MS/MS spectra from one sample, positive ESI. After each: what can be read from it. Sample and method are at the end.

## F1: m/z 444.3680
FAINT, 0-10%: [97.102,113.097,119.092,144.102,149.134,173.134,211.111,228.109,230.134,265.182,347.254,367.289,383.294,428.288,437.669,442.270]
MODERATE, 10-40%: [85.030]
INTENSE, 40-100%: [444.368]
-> Ion formula C25H50NO5+; adduct and structure open. This scan alone may not settle the call. tR 394 s.

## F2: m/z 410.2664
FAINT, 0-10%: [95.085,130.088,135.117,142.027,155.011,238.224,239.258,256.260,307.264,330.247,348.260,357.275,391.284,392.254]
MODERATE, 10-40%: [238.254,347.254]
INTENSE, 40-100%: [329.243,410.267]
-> Best ion formula, uncertain: C19H41NO6P+. This scan alone may not settle the call. tR 413 s.

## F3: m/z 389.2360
FAINT, 0-10%: [81.072,83.087,145.101 [C11H13+],149.132 [C11H17+],151.149,159.116 [C12H15+],161.132 [C12H17+],163.145,177.128 [C12H17O+],243.211 [C18H27+]]
MODERATE, 10-40%: [95.087,123.116 [C9H15+],187.147,205.162 [C11H25OS+],261.220,307.217,308.259]
INTENSE, 40-100%: [307.262 [C20H35O2+]]
-> Best ion formula, uncertain: C20H37O5S+. Confidence 0.73. tR 425 s.

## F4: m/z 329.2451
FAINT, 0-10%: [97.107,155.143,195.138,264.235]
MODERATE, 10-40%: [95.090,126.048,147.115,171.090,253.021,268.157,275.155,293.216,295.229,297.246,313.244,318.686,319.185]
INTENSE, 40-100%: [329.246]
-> Ion formula C20H34NaO2+; adduct and structure open. Another ion of the same compound would help confirm this. Much of the strong signal is not assigned to this ion. tR 414 s.

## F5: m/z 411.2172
FAINT, 0-10%: [81.070,149.130,223.175,307.261 [C18H36NaO2+],331.251,347.205,348.259,355.262,357.272,373.239,391.213,391.292,397.308,409.251,409.309]
MODERATE, 10-40%: [330.248]
INTENSE, 40-100%: [329.246 [C20H34NaO2+],347.255 [C20H36NaO3+]]
-> Ion C20H36NaO5S+, likely [M+Na]+ of C20H36O5S; structure open. Likely class: Fatty Acyls. Confidence 0.84. tR 418 s.

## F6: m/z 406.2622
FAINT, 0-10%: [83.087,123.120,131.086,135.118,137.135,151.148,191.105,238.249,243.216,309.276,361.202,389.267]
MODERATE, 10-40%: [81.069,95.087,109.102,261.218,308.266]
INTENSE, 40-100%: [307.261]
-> Best ion formula, uncertain: C20H40NO5S+. tR 413 s.

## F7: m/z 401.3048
FAINT, 0-10%: [135.117 [C10H15+],145.101 [C11H13+],147.118,173.133 [C13H17+],177.126,199.148 [C15H19+],221.156,338.252,356.269,371.295 [C25H39O2+],385.301]
MODERATE, 10-40%: [159.116 [C12H15+],161.132 [C12H17+],337.252 [C24H33O+],355.266,384.299]
INTENSE, 40-100%: [383.295 [C26H39O2+],401.305 [C26H41O3+ (precursor)]]
-> Tentatively CCOC(=O)CCC(C)C1CCC2C3C(O)C(O)C4CC(O)CCC4(C)C3CCC12C or a related isomer (C26H44O5, [M+H-2H2O]+). Confidence 0.51. tR 394 s.
Ranked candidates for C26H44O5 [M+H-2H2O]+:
CCOC(=O)CCC(C)C1CCC2C3C(O)C(O)C4CC(O)CCC4(C)C3CCC12C 0.40
none of these 0.60

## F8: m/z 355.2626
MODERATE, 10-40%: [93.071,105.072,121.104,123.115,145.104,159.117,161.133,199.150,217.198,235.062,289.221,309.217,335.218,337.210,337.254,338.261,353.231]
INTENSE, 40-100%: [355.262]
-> Best ion formula, uncertain: C24H35O2+. tR 394 s.

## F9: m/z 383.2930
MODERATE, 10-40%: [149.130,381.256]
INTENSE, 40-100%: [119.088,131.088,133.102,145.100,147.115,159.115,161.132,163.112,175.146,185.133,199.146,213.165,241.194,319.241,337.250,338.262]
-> Precursor loses C2H6O to 337.250. Fragments with one fitting formula: 163.112 C11H15O+, 161.132 C12H17+, 133.102 C10H13+. tR 395 s.

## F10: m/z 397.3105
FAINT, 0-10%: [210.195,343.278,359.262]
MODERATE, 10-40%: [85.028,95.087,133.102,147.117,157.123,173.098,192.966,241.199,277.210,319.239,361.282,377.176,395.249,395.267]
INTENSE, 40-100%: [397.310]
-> Best ion formula, uncertain: C27H41O2+. This scan alone may not settle the call. tR 427 s.

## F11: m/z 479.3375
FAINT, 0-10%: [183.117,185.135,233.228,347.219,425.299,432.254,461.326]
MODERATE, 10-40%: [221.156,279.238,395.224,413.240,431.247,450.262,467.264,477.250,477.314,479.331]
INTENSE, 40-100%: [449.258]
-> Best ion formula, uncertain: C28H47O6+. Much of the strong signal is not assigned to this ion. tR 400 s.

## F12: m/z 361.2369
FAINT, 0-10%: [88.944,123.115,138.064,141.096,219.181,237.184 [C15H25O2+],327.258,341.254,345.244,359.175]
MODERATE, 10-40%: [359.219,361.232]
INTENSE, 40-100%: [137.060 [C8H9O2+]]
-> Ion C22H33O4+, likely [M+H]+ of C22H32O4; structure open. This scan alone may not settle the call. Confidence 0.73. tR 424 s.

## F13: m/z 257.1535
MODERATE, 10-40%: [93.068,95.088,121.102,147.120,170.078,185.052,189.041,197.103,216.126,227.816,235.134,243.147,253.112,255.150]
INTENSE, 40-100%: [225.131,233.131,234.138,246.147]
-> Fragments with one fitting formula: 121.102 C9H13+. tR 411 s.

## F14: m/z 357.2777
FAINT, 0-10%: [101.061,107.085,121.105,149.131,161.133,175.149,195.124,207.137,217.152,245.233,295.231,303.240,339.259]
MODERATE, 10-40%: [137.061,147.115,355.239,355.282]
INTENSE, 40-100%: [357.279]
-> Best ion formula, uncertain: C24H37O2+. This scan alone may not settle the call. tR 423 s.

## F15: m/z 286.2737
FAINT, 0-10%: [83.089,95.086 [C7H11+],96.081,102.998,125.097,215.132,218.105,239.253,250.254 [C17H32N+],251.249,257.245,268.150,270.220,271.118,286.273 [C17H36NO2+ (precursor)]]
MODERATE, 10-40%: [238.253 [C16H32N+],269.267]
INTENSE, 40-100%: [268.262 [C17H34NO+]]
-> Ion C17H36NO2+, likely [M+H]+ of C17H35NO2; structure open. This scan alone may not settle the call. Confidence 0.76. tR 393 s.

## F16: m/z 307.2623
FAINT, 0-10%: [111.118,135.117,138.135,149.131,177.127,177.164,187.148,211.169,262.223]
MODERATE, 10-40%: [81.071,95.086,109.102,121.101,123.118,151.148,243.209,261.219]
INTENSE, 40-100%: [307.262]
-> Ion formula C20H35O2+; adduct and structure open. This scan alone may not settle the call. tR 409 s.

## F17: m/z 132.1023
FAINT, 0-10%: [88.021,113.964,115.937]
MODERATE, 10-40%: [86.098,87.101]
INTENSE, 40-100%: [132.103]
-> Ion formula C6H14NO2+; adduct and structure open. This scan alone may not settle the call. tR 424 s.

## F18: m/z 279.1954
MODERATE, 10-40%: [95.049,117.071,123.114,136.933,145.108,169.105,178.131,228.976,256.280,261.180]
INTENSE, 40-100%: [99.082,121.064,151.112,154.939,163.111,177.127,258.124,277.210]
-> Fragments with one fitting formula: 151.112 C10H15O+, 145.108 C5H13N4O+. tR 426 s.

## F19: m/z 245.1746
FAINT, 0-10%: [83.085,107.083,110.918,126.102,135.077,172.144,200.135]
MODERATE, 10-40%: [97.103,125.096 [C8H13O+],153.090,171.141,199.133 [C11H19O3+],218.148,245.175 [C13H25O4+ (precursor)]]
INTENSE, 40-100%: [217.143 [C11H21O4+]]
-> Tentatively Diethyl azelate, CCOC(=O)CCCCCCCC(=O)OCC or a related isomer (C13H24O4, [M+H]+). This scan alone may not settle the call. Confidence 0.69. tR 426 s.
Ranked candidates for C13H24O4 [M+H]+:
Diethyl azelate, CCOC(=O)CCCCCCCC(=O)OCC 0.38
none of these 0.62

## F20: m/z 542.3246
FAINT, 0-10%: [95.087,135.052,163.148 [C12H19+],182.103,185.082 [C9H13O4+],308.266,373.271,381.230,489.368,522.362,523.354,524.361,525.311,540.366]
MODERATE, 10-40%: [539.367,540.324]
INTENSE, 40-100%: [184.074 [C5H15NO4P+],542.327 [C28H49NO7P+ (precursor)]]
-> A weak lead: LPC 20:5, C28H48NO7P, [M+H]+. Confidence 0.58. tR 415 s.

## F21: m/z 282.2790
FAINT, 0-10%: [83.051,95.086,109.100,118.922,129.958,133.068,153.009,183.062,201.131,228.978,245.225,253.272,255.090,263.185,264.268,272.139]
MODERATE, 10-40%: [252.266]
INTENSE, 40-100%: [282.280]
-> Ion formula C18H36NO+; adduct and structure open. tR 421 s.

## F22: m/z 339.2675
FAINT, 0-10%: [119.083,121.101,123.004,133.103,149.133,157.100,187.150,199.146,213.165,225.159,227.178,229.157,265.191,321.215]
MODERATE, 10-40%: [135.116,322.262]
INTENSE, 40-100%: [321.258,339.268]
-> Best ion formula, uncertain: C24H35O+. tR 407 s.

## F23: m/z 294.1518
FAINT, 0-10%: [83.085 [C6H11+],95.053,119.087,133.102 [C10H13+],135.114,159.121 [C9H19S+],175.147 [C13H19+],229.197,231.214,261.160,275.206,279.237,292.188]
MODERATE, 10-40%: [107.070,260.162,277.218]
INTENSE, 40-100%: [106.065 [C7H8N+],294.151 [C16H24NO2S+ (precursor)]]
-> Best ion formula, uncertain: C16H24NO2S+. Confidence 0.59. tR 401 s.

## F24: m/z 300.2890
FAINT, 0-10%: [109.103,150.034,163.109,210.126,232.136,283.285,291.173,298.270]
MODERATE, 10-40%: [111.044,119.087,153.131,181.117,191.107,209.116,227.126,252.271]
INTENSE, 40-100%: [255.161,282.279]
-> Ion formula C18H38NO2+; adduct and structure open. tR 416 s.

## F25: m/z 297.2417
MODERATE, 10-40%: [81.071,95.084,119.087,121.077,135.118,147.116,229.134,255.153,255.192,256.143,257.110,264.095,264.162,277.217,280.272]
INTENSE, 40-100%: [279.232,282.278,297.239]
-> Precursor loses H2O to 279.232. tR 399 s.

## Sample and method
Species: Mus musculus
MS platform: maXis
Preparation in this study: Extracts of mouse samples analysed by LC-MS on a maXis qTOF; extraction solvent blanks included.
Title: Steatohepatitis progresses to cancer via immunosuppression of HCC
Keywords: HCC, NAFLD, NASH
